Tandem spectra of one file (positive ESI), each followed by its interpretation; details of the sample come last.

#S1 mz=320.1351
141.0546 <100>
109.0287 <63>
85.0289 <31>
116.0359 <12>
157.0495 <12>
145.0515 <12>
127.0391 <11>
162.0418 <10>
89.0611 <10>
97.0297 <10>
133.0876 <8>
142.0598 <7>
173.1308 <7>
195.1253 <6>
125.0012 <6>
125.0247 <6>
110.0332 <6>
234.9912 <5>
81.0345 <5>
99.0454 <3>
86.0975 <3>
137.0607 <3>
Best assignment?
Likely formula C13H18O8 ([M+NH4]+, ion C13H22NO8+). This scan alone may not settle the call. RT 0.6 min.
Annotated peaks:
- 81.0345 C5H5O+
- 85.0289 C4H5O2+
- 109.0287 C6H5O2+
- 127.0391 C6H7O3+ (loss of C7H15NO5)
- 141.0546 C7H9O3+ (loss of C6H13NO5)
- 157.0495 C7H9O4+ (loss of C6H13NO4)

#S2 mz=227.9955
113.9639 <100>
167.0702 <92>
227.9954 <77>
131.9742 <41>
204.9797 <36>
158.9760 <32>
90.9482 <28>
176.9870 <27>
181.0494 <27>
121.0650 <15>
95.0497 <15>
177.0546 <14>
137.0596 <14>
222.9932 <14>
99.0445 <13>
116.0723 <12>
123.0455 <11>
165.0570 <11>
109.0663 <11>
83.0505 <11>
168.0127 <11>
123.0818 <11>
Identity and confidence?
Probably not a sample metabolite as such: iron adduct ion, FeC7H10NO4+. RT 0.6 min.

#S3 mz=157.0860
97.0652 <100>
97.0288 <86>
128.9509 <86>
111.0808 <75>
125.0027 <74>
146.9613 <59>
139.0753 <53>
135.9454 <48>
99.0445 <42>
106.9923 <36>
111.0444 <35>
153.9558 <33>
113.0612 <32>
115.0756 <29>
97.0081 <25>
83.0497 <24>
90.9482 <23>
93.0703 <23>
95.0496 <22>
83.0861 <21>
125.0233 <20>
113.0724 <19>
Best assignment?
Likely formula C8H12O3 ([M+H]+, ion C8H13O3+). RT 0.6 min.

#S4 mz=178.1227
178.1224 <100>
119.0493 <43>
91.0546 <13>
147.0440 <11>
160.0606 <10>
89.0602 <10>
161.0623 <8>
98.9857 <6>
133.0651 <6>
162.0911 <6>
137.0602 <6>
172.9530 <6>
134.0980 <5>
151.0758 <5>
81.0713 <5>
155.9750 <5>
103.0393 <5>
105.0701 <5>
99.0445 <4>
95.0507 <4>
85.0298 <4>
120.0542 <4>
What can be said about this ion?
Likely formula C11H15NO ([M+H]+, ion C11H16NO+). RT 0.6 min.

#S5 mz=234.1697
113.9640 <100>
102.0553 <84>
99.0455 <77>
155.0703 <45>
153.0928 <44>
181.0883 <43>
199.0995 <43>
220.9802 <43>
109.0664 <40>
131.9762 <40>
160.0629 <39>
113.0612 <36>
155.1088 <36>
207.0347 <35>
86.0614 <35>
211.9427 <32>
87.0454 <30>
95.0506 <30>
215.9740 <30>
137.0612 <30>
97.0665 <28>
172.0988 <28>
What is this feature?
Ion formula probably C11H24NO4+. This scan alone may not settle the call. Much of the strong signal is not assigned to this ion. RT 0.6 min.

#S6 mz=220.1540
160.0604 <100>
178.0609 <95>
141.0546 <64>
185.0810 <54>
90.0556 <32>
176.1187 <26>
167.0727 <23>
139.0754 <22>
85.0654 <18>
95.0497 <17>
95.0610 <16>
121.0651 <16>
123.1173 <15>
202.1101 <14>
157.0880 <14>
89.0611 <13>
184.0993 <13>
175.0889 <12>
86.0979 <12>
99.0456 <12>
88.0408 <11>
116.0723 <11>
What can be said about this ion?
Ion formula probably C10H22NO4+. This scan alone may not settle the call. Much of the strong signal is not assigned to this ion. RT 0.6 min.

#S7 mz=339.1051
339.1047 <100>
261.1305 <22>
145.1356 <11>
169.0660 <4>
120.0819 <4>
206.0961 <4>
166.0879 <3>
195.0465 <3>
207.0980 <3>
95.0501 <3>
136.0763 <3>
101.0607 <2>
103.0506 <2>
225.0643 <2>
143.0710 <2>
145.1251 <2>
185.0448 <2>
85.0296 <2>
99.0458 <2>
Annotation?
Small ions: 143.0710 C7H11O3+, 136.0763 C8H10NO+, 103.0506 C3H7N2O2+. RT 0.6 min.

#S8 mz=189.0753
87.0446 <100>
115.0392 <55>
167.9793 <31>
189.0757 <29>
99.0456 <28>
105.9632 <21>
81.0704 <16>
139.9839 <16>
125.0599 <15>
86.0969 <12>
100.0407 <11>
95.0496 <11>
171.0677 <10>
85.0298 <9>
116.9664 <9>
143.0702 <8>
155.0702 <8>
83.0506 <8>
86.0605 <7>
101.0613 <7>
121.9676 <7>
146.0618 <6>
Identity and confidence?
Neutral losses: CH2O2 + H2O to 125.0599. Small ions: 125.0599 C7H9O2+, 115.0392 C5H7O3+, 95.0496 C6H7O+, 87.0446 C4H7O2+, 86.0605 C4H8NO+, 81.0704 C6H9+. RT 0.6 min.

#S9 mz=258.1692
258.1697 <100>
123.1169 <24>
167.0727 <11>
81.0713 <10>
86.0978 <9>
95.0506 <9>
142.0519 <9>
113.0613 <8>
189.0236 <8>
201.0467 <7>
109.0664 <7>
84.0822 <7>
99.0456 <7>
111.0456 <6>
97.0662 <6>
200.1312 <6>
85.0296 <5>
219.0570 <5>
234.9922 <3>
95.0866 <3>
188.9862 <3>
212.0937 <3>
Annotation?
Ion formula probably C13H24NO4+. This scan alone may not settle the call. RT 0.6 min.

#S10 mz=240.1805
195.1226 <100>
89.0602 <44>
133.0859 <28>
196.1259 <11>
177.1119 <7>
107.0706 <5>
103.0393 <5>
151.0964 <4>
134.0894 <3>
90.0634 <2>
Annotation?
Likely 3,6,9,12-Tetraoxatetradecan-1-ol, CCOCCOCCOCCOCCO (C10H22O5, [M+NH4]+). Likely class: Organooxygen compounds. RT 0.6 min.
Structure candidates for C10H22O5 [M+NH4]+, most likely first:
- 3,6,9,12-Tetraoxatetradecan-1-ol, CCOCCOCCOCCOCCO 73%
- other 27%
Annotated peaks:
- 89.0602 C4H9O2+ (loss of C6H17NO3)
- 103.0393 C4H7O3+ (loss of C6H19NO2)
- 107.0706 C4H11O3+ (*OCCOCCO)
- 151.0964 C6H15O4+ (*OCCOCCOCCO)
- 177.1119 C8H17O4+ (loss of C2H9NO)
- 195.1226 C8H19O5+ (loss of C2H7N)

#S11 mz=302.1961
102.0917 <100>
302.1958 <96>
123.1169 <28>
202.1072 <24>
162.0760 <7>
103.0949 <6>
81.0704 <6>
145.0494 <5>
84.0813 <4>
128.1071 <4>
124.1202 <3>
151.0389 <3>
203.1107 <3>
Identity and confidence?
[M+H]+ of C15H27NO5; a weak lead is CC1(C)CC(OC(=O)CCC(=O)O)CC(C)(C)N1CCO or something close to it. RT 0.6 min.
Structure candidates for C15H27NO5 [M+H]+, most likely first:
- CC1(C)CC(O)CC(C)(C)N1CCOC(=O)CCC(=O)O 30%
- CC1(C)CC(OC(=O)CCC(=O)O)CC(C)(C)N1CCO 30%
- other 40%
Annotated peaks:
- 81.0704 C6H9+
- 84.0813 C5H10N+
- 102.0917 C5H12NO+
- 123.1169 C9H15+ (loss of C6H13NO5)
- 145.0494 C6H9O4+ (loss of C9H19NO)
- 162.0760 C6H12NO4+ (loss of C9H16O)
- 202.1072 C9H16NO4+ (loss of C6H12O)
- 302.1958 precursor

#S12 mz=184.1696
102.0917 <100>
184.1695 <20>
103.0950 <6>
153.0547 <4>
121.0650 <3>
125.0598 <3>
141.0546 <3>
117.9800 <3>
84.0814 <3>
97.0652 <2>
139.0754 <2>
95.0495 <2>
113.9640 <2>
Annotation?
Likely formula C11H21NO ([M+H]+, ion C11H22NO+). RT 0.6 min.
Annotated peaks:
- 102.0917 C5H12NO+ (loss of C6H10)
- 184.1695 precursor

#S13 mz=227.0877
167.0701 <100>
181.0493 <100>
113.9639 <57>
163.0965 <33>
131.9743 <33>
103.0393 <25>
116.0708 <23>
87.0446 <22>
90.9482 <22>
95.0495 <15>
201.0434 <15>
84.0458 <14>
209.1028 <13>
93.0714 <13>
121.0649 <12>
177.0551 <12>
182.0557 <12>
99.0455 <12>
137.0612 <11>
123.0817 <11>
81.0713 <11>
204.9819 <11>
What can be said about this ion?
Ion formula probably C9H16NaO5+. Another ion of the same compound would help confirm this. Much of the strong signal is not assigned to this ion. RT 0.6 min.

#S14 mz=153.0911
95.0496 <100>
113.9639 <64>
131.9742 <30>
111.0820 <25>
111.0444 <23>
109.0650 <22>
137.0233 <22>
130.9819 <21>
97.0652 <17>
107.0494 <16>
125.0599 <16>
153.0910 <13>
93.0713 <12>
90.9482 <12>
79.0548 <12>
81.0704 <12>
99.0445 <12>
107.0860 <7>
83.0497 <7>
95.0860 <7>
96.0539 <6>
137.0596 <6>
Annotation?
Likely formula C9H12O2 ([M+H]+, ion C9H13O2+). RT 0.7 min.
Annotated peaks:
- 79.0548 C6H7+ (loss of C3H6O2)
- 81.0704 C6H9+ (loss of C3H4O2)
- 83.0497 C5H7O+ (loss of C4H6O)
- 95.0496 C6H7O+ (loss of C3H6O)
- 95.0860 C7H11+ (loss of C2H2O2)
- 97.0652 C6H9O+ (loss of C3H4O)
- 99.0445 C5H7O2+ (loss of C4H6)
- 107.0494 C7H7O+ (loss of C2H6O)
- 107.0860 C8H11+ (loss of CH2O2)
- 109.0650 C7H9O+ (loss of C2H4O)
- 111.0444 C6H7O2+ (loss of C3H6)
- 125.0599 C7H9O2+ (loss of C2H4)
- 137.0596 C8H9O2+ (loss of CH4)
- 153.0910 precursor

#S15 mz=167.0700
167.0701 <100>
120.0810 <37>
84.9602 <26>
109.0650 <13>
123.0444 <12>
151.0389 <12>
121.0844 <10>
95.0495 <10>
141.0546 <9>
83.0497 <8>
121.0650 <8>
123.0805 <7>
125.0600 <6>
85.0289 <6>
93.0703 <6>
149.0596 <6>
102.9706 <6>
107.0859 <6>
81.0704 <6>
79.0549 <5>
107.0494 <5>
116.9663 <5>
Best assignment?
Neutral losses: C2H2O to 125.0600, CO2 to 123.0805, CH2O2 to 121.0650, C2H2O3 to 93.0703. Small ions: 125.0600 C7H9O2+, 123.0805 C8H11O+, 123.0444 C7H7O2+, 121.0650 C8H9O+, 109.0650 C7H9O+, 107.0859 C8H11+, 107.0494 C7H7O+, 95.0495 C6H7O+, 93.0703 C7H9+, 85.0289 C4H5O2+, 83.0497 C5H7O+, 81.0704 C6H9+, 79.0549 C6H7+. RT 0.7 min.

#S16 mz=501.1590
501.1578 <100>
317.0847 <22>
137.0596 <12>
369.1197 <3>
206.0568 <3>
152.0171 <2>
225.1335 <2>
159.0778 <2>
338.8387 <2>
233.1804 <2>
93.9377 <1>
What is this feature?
Ion formula probably C20H30NaO13+. RT 0.7 min.
Structure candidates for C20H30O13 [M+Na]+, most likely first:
- Kelampayoside A, COc1cc(OC2OC(COC3OCC(O)(CO)C3O)C(O)C(O)C2O)cc(OC)c1OC 19%
- other 81%
Annotated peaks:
- 137.0596 C8H9O2+
- 159.0778 C9H12NaO+
- 206.0568 C11H10O4+•
- 225.1335 C9H21O6+
- 317.0847 C11H18NaO9+ (loss of C9H12O4)
- 369.1197 C17H21O9+ (loss of C3H9NaO4)
- 501.1578 precursor

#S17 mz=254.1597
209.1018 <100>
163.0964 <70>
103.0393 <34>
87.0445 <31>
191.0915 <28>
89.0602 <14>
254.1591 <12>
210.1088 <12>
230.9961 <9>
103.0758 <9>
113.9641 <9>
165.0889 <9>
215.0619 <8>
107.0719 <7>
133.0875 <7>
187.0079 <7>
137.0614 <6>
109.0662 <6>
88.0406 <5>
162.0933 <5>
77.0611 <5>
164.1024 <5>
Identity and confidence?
Likely formula C10H20O6 ([M+NH4]+, ion C10H24NO6+). RT 0.7 min.
Annotated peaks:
- 87.0445 C4H7O2+ (loss of C6H17NO4)
- 89.0602 C4H9O2+ (loss of C6H15NO4)
- 103.0393 C4H7O3+ (loss of C6H17NO3)
- 103.0758 C5H11O2+ (loss of C5H13NO4)
- 163.0964 C7H15O4+ (loss of C3H9NO2)
- 191.0915 C8H15O5+ (loss of C2H9NO)
- 209.1018 C8H17O6+ (loss of C2H7N)
- 254.1591 precursor

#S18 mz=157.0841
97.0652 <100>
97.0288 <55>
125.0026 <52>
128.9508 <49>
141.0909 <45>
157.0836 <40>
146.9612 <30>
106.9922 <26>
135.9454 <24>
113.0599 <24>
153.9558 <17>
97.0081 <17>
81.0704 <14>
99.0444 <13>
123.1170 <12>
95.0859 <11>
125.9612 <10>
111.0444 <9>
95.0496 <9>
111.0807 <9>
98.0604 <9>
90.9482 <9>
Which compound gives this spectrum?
Ion formula probably C6H14NaO3+. This spectrum alone may not be enough to confirm it. Much of the strong signal is not assigned to this ion. RT 0.7 min.

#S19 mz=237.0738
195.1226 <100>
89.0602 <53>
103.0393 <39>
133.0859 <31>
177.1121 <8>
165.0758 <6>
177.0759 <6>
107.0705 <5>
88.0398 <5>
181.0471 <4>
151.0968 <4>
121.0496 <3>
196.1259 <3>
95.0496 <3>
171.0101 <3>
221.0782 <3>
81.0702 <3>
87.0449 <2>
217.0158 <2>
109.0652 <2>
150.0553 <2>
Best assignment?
Small ions: 107.0705 C4H11O3+, 103.0393 C4H7O3+, 89.0602 C4H9O2+, 88.0398 C3H6NO2+. RT 0.7 min.

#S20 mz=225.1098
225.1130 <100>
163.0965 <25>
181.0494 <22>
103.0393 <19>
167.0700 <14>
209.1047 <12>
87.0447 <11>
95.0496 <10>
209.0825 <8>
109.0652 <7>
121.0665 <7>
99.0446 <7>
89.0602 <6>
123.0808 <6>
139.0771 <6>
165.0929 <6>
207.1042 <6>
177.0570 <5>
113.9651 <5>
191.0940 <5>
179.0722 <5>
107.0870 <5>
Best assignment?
Ion formula probably C12H17O4+. RT 0.7 min.

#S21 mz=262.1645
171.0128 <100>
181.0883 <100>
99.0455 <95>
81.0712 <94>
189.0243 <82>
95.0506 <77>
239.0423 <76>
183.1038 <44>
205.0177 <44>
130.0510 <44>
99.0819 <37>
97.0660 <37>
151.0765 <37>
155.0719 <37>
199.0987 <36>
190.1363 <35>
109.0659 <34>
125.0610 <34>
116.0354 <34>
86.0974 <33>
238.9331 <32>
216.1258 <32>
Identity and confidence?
Ion formula probably C12H24NO5+. This scan alone may not settle the call. RT 0.7 min.

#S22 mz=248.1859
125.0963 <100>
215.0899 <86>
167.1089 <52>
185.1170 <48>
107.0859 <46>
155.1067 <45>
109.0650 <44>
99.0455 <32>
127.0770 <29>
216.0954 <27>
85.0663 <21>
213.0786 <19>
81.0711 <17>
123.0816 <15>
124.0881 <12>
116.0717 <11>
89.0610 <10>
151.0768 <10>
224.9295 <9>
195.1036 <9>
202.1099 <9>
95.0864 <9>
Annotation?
Likely formula C12H22O4 ([M+NH4]+, ion C12H26NO4+). RT 0.7 min.
Annotated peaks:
- 95.0864 C7H11+ (loss of C5H15NO4)
- 107.0859 C8H11+ (loss of C4H15NO4)
- 109.0650 C7H9O+ (loss of C5H17NO3)
- 155.1067 C9H15O2+ (loss of C3H11NO2)
- 185.1170 C10H17O3+ (loss of C2H9NO)

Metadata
Listed for the study as a whole: Homo sapiens, environmental samples
Mass spectrometer: Orbitrap (Q-Exactive)
Study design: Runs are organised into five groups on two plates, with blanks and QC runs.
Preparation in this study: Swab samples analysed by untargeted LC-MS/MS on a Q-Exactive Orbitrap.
Material: swab
